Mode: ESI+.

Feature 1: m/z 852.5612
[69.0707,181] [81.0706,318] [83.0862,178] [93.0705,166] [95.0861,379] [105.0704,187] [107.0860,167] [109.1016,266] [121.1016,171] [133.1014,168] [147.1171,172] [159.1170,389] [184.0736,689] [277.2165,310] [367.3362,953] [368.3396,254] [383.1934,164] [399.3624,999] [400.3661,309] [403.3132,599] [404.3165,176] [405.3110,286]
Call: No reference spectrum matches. Formula: undetermined. Low-mass fragments fit 83.0862 C6H11+, 81.0706 C6H9+, 69.0707 C5H9+. RT 14.9 min.

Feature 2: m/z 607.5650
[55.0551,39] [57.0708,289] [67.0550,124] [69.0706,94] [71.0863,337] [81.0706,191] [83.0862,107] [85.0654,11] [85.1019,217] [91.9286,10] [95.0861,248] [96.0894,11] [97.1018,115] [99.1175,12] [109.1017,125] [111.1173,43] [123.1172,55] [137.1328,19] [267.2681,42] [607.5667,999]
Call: C39H75O4+; most likely C39H76O5 as [M+H-H2O]+. No structure assigned. Likely class: Glycerolipids. RT 14.9 min.
Assigned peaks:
  607.5667 C39H75O4+ precursor
  267.2681 C18H35O+
  137.1328 C10H17+
  123.1172 C9H15+
  111.1173 C8H15+
  109.1017 C8H13+
  97.1018 C7H13+
  95.0861 C7H11+
  85.1019 C6H13+
  83.0862 C6H11+
  81.0706 C6H9+
  71.0863 C5H11+
  69.0706 C5H9+
  67.0550 C5H7+
  57.0708 C4H9+
  55.0551 C4H7+

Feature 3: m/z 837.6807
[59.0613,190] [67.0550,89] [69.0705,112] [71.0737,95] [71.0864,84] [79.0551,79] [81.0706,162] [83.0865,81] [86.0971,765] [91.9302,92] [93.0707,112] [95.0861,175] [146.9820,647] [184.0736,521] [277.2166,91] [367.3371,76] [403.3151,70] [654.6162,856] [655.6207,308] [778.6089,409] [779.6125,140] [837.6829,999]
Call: C47H95N2NaO6P+; most likely C47H95N2O6P as [M+Na]+. No structure assigned. Likely class: Sphingolipids. RT 14.9 min.
Assigned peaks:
  837.6829 C47H95N2NaO6P+ precursor
  778.6089 C44H86NNaO6P+ loss of C3H9N
  95.0861 C7H11+
  93.0707 C7H9+
  86.0971 C5H12N+
  83.0865 C6H11+
  81.0706 C6H9+
  79.0551 C6H7+
  71.0864 C5H11+
  69.0705 C5H9+
  67.0550 C5H7+
  59.0613 C2H7N2+

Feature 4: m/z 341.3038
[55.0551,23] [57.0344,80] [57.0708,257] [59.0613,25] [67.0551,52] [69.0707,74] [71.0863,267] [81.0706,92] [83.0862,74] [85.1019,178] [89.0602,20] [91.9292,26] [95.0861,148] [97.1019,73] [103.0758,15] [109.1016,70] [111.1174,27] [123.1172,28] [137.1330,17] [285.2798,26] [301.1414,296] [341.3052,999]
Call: Tentative composition C21H41O3+. May be an in-source fragment. RT 14.9 min.
Assigned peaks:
  341.3052 C21H41O3+ precursor
  285.2798 C18H37O2+ loss of C3H4O
  137.1330 C10H17+
  123.1172 C9H15+
  111.1174 C8H15+
  109.1016 C8H13+
  103.0758 C5H11O2+
  97.1019 C7H13+
  95.0861 C7H11+
  85.1019 C6H13+
  83.0862 C6H11+
  81.0706 C6H9+
  71.0863 C5H11+
  69.0707 C5H9+
  67.0551 C5H7+
  57.0708 C4H9+
  57.0344 C3H5O+
  55.0551 C4H7+

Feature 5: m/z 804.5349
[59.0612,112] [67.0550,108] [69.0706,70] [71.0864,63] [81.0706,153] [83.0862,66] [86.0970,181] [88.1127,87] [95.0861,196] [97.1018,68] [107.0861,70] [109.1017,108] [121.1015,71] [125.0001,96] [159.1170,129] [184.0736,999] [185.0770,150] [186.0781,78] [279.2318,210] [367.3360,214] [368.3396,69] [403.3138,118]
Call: Tentative composition C42H79NO11P+. This scan alone may not settle the call. RT 14.9 min.
Assigned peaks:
  367.3360 C27H43+
  279.2318 C18H31O2+
  159.1170 C12H15+
  125.0001 C2H6O4P+
  121.1015 C9H13+
  109.1017 C8H13+
  107.0861 C8H11+
  97.1018 C7H13+
  95.0861 C7H11+
  88.1127 C5H14N+
  86.0970 C5H12N+
  83.0862 C6H11+
  81.0706 C6H9+
  71.0864 C5H11+
  69.0706 C5H9+
  67.0550 C5H7+
Possible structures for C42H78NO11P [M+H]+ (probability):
  CCCCC=CCCCCCCCC(=O)OC(COC(=O)CCCCCCC1C(O)CC(O)C1C=CC(O)CCCCC)COP(=O)([O-])OCC[N+](C)(C)C (0.08)
  CCCCC=CCCCCCCCC(=O)OCC(COP(=O)([O-])OCC[N+](C)(C)C)OC(=O)CCCCCCC1C(O)CC(O)C1C=CC(O)CCCCC (0.06)
  other (0.86)

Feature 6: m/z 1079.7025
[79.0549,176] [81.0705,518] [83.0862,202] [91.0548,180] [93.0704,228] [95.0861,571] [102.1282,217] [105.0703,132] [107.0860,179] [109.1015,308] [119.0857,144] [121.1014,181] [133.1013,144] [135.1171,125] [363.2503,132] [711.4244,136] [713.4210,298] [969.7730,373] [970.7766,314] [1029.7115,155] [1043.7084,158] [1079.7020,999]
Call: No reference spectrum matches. Formula: undetermined. Low-mass fragments fit 102.1282 C6H16N+, 91.0548 C7H7+, 83.0862 C6H11+, 81.0705 C6H9+, 79.0549 C6H7+. Often a marker: 91.0548 (benzyl or tropylium); isomers are possible. RT 14.9 min.

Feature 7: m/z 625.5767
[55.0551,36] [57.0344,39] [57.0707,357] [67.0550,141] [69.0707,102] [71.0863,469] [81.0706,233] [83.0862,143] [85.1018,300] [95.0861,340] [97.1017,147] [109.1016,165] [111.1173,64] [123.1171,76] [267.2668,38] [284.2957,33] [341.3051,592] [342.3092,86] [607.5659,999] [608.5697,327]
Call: C39H77O5+; most likely C39H76O5 as [M+H]+. No structure assigned. Likely class: Glycerolipids. RT 14.9 min.
Assigned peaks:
  607.5659 C39H75O4+ loss of H2O
  341.3051 C21H41O3+
  123.1171 C9H15+
  111.1173 C8H15+
  109.1016 C8H13+
  97.1017 C7H13+
  95.0861 C7H11+
  85.1018 C6H13+
  83.0862 C6H11+
  81.0706 C6H9+
  71.0863 C5H11+
  69.0707 C5H9+
  67.0550 C5H7+
  57.0707 C4H9+

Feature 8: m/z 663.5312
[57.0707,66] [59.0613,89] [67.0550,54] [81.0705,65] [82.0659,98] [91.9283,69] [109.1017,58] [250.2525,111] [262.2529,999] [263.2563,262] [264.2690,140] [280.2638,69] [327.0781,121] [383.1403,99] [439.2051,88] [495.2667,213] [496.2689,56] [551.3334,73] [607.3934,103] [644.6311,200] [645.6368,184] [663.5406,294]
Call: The ion is C39H76KO5+. Another ion of the same compound would help confirm this. Some main peaks are unassigned, so the spectrum may be mixed. RT 14.9 min.

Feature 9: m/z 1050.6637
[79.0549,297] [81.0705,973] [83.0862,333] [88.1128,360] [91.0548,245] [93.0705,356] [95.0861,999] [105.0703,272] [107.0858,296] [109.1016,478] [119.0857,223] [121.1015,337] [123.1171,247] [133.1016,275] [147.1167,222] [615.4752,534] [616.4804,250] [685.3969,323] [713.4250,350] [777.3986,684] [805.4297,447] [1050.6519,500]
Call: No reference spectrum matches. Formula: undetermined. Low-mass fragments fit 93.0705 C7H9+, 88.1128 C5H14N+, 83.0862 C6H11+, 81.0705 C6H9+, 79.0549 C6H7+. RT 14.9 min.

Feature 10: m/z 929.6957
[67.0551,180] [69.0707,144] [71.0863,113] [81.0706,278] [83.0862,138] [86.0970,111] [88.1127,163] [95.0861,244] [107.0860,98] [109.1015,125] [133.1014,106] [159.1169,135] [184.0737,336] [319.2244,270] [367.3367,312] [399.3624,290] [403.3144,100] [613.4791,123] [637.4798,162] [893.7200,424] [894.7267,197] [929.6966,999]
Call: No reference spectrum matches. Formula: undetermined. Mass differences fit HCl to 893.7200. Low-mass fragments fit 88.1127 C5H14N+, 86.0970 C5H12N+, 83.0862 C6H11+, 81.0706 C6H9+, 71.0863 C5H11+, 69.0707 C5H9+, 67.0551 C5H7+. RT 14.9 min.

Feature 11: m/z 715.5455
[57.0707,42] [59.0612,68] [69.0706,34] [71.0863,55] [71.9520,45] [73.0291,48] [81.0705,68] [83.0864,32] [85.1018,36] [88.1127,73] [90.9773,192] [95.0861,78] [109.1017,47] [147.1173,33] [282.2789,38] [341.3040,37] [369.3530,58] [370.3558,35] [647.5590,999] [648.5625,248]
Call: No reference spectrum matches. Formula: undetermined. Low-mass fragments fit 88.1127 C5H14N+, 81.0705 C6H9+, 71.0863 C5H11+, 59.0612 C2H7N2+. RT 14.9 min.

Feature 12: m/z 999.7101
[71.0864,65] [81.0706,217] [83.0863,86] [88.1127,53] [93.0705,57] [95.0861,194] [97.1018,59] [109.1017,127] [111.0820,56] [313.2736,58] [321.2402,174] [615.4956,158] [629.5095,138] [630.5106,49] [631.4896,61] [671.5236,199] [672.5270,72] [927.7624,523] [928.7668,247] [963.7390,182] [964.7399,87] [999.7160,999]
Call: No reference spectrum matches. Formula: undetermined. Mass differences fit HCl to 963.7390. Low-mass fragments fit 97.1018 C7H13+, 93.0705 C7H9+, 88.1127 C5H14N+, 83.0863 C6H11+, 81.0706 C6H9+, 71.0864 C5H11+. RT 14.9 min.

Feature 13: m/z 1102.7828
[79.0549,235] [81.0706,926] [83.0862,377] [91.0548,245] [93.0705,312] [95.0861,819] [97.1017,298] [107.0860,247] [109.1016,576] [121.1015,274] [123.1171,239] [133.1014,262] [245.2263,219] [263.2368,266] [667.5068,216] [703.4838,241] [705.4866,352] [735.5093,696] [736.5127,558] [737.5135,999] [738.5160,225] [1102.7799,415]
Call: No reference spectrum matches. Formula: undetermined. Low-mass fragments fit 97.1017 C7H13+, 83.0862 C6H11+, 81.0706 C6H9+, 79.0549 C6H7+. RT 14.9 min.

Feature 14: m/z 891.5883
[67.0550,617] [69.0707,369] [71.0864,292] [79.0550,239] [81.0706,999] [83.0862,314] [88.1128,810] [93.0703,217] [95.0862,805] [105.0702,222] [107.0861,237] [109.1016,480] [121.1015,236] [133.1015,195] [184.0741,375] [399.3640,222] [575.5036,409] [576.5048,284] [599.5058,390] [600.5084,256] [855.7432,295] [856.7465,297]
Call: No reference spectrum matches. Formula: undetermined. Low-mass fragments fit 88.1128 C5H14N+, 83.0862 C6H11+, 81.0706 C6H9+, 79.0550 C6H7+, 71.0864 C5H11+, 69.0707 C5H9+, 67.0550 C5H7+. RT 14.9 min.

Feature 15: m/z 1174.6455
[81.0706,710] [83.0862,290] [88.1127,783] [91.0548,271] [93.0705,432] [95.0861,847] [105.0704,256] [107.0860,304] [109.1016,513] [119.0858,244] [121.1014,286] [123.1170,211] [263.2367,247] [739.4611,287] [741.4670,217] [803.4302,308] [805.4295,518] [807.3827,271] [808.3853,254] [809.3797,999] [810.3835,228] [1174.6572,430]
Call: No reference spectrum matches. Formula: undetermined. Low-mass fragments fit 91.0548 C7H7+, 88.1127 C5H14N+, 83.0862 C6H11+, 81.0706 C6H9+. Often a marker: 91.0548 (benzyl or tropylium); isomers are possible. RT 14.9 min.

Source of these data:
Mass spectrometer: Q-Exactive
Preparation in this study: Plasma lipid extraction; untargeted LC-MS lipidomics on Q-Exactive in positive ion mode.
This injection: run type: pooled QC
Project: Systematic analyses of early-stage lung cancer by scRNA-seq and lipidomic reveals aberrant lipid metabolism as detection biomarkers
